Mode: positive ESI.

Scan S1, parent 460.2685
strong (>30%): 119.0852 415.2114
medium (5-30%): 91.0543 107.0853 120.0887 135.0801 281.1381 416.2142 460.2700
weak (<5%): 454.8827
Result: Losses from the precursor: C2H7N to 415.2114. Small ions: 119.0852 C9H11+, 107.0853 C8H11+, 91.0543 C7H7+. No formula scored well. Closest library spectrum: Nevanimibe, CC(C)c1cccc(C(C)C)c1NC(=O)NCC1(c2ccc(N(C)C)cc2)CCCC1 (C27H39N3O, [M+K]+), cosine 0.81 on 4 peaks; too weak to name it. It comes off at 8.7 min.

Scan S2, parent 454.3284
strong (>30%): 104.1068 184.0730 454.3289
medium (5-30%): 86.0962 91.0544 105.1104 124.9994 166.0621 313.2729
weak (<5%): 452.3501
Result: Likely the lipid LPC O-14:0 (C22H48NO6P, [M+H]+). (p = 0.79). It comes off at 8.8 min.
Annotated peaks: 454.3289: C22H49NO6P+ (precursor); 313.2729: C19H37O3+ (loss of C3H12NO3P); 184.0730: C5H15NO4P+; 166.0621: C5H13NO3P+; 124.9994: C2H6O4P+; 104.1068: C5H14NO+; 91.0544: C7H7+; 86.0962: C5H12N+

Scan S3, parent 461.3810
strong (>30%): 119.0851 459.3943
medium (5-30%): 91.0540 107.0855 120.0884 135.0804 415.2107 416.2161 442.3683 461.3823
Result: Small ions: 119.0851 C9H11+, 107.0855 C8H11+, 91.0540 C7H7+. No formula scored well. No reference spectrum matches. It comes off at 9.0 min.

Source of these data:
Sample origin: Leucetta (sponge)
Run details: setting: Solomon Islands; method: C18 reversed phase, positive ESI, Bruker ImpactII Qq-TOF; extract: dichloromethane-methanol (1:1); material: frozen sponge tissue
Project: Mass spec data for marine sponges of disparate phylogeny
Tags: Marine sponge, Natural products
